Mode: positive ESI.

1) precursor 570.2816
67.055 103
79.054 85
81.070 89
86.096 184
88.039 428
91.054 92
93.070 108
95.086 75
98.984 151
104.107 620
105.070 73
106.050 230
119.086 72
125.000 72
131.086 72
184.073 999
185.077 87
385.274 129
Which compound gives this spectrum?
Tentatively the lipid LPS 22:6 (C28H44NO9P, [M+H]+). RT 308 s.
Assigned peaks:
- 67.055 = C5H7+
- 79.054 = C6H7+
- 81.070 = C6H9+
- 86.096 = C5H12N+
- 88.039 = C3H6NO2+
- 91.054 = C7H7+
- 93.070 = C7H9+
- 95.086 = C7H11+
- 98.984 = H4O4P+
- 104.107 = C5H14NO+
- 105.070 = C8H9+
- 106.050 = C3H8NO3+
- 119.086 = C9H11+
- 125.000 = C2H6O4P+
- 131.086 = C10H11+
- 184.073 = C5H15NO4P+

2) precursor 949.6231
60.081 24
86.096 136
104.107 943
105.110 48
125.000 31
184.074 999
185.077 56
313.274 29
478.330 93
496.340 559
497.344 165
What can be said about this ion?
Fragments with one fitting formula: 104.107 C5H14NO+, 86.096 C5H12N+. Often a marker: 104.107 (choline); isomers are possible. No confident formula. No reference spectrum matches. RT 312 s.

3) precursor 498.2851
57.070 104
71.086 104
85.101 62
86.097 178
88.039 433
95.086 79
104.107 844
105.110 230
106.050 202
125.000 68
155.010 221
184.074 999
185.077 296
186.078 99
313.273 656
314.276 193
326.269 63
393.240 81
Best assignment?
Tentatively the lipid LPS 16:0 (C22H44NO9P, [M+H]+). RT 316 s.
Assigned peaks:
- 57.070 = C4H9+
- 71.086 = C5H11+
- 85.101 = C6H13+
- 86.097 = C5H12N+
- 88.039 = C3H6NO2+
- 95.086 = C7H11+
- 104.107 = C5H14NO+
- 106.050 = C3H8NO3+
- 125.000 = C2H6O4P+
- 155.010 = C3H8O5P+
- 184.074 = C5H15NO4P+
- 313.273 = C19H37O3+
- 326.269 = C19H36NO3+
- 393.240 = C19H38O6P+

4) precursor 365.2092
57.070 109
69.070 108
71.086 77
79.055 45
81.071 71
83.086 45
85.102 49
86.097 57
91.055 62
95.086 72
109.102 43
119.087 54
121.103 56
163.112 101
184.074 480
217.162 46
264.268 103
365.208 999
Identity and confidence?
Fragments with one fitting formula: 109.102 C8H13+, 95.086 C7H11+, 91.055 C7H7+, 86.097 C5H12N+, 85.102 C6H13+, 83.086 C6H11+, 81.071 C6H9+, 79.055 C6H7+, 71.086 C5H11+, 69.070 C5H9+, 57.070 C4H9+. No confident formula. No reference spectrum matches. RT 322 s.

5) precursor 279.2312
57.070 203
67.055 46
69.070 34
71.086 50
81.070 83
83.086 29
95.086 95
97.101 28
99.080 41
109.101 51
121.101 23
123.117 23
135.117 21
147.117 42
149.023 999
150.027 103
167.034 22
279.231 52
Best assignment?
Ion formula C18H31O2+; adduct and structure open. Some main peaks are unassigned, so the spectrum may be mixed. RT 323 s.

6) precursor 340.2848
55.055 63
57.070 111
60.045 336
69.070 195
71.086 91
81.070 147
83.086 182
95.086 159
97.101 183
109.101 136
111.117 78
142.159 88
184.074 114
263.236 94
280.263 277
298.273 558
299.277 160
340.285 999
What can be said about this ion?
Likely formula C20H37NO3 ([M+H]+, ion C20H38NO3+). Class: Fatty Acyls. RT 334 s.
Assigned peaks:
- 55.055 = C4H7+
- 57.070 = C4H9+
- 60.045 = C2H6NO+
- 69.070 = C5H9+
- 71.086 = C5H11+
- 81.070 = C6H9+
- 83.086 = C6H11+
- 95.086 = C7H11+
- 97.101 = C7H13+
- 109.101 = C8H13+
- 111.117 = C8H15+
- 142.159 = C9H20N+
- 263.236 = C18H31O+ (loss of C2H7NO2)
- 280.263 = C18H34NO+ (loss of C2H4O2)
- 298.273 = C18H36NO2+ (loss of C2H2O)
- 340.285 = precursor

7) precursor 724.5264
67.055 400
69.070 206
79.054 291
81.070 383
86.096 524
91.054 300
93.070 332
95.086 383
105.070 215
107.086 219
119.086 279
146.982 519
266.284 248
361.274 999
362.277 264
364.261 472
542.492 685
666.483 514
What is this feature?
Tentative composition C41H75NO7P+. Class: Glycerophospholipids. RT 335 s.
Assigned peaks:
- 67.055 = C5H7+
- 69.070 = C5H9+
- 79.054 = C6H7+
- 81.070 = C6H9+
- 86.096 = C5H12N+
- 91.054 = C7H7+
- 93.070 = C7H9+
- 95.086 = C7H11+
- 105.070 = C8H9+
- 107.086 = C8H11+
- 119.086 = C9H11+
- 266.284 = C18H36N+
- 361.274 = C23H37O3+
- 364.261 = C18H39NO4P+
- 542.492 = C36H64NO2+
- 666.483 = C38H69NO6P+ (loss of C3H6O)

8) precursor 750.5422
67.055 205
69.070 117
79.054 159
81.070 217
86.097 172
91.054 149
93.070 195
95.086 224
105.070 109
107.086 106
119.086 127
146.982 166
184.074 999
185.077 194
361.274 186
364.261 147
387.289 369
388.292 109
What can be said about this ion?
Tentative composition C43H77NO7P+. A better scan would help confirm this. RT 338 s.
Assigned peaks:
- 67.055 = C5H7+
- 69.070 = C5H9+
- 79.054 = C6H7+
- 81.070 = C6H9+
- 86.097 = C5H12N+
- 91.054 = C7H7+
- 93.070 = C7H9+
- 95.086 = C7H11+
- 105.070 = C8H9+
- 107.086 = C8H11+
- 119.086 = C9H11+
- 184.074 = C5H15NO4P+
- 361.274 = C23H37O3+
- 364.261 = C18H39NO4P+
- 387.289 = C25H39O3+

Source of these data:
Organism: Mus musculus
Mass spectrometer: Q-Exactive
Preparation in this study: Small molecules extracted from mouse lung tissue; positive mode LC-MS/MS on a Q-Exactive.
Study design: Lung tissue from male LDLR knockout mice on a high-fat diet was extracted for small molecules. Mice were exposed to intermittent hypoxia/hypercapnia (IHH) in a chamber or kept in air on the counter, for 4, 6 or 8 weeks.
Sample: material: lung tissue; time: 4 weeks; latitude and longitude as deposited: 32.84 N, 117.26 W; setting: In chamber; medium: high-fat diet; treatment: intermittent hypoxia/hypercapnia (IHH); genotype: LDLR knockout; method: positive mode LC-MS/MS, Q-Exactive
Dataset: Mouse Lung Tissue Extract
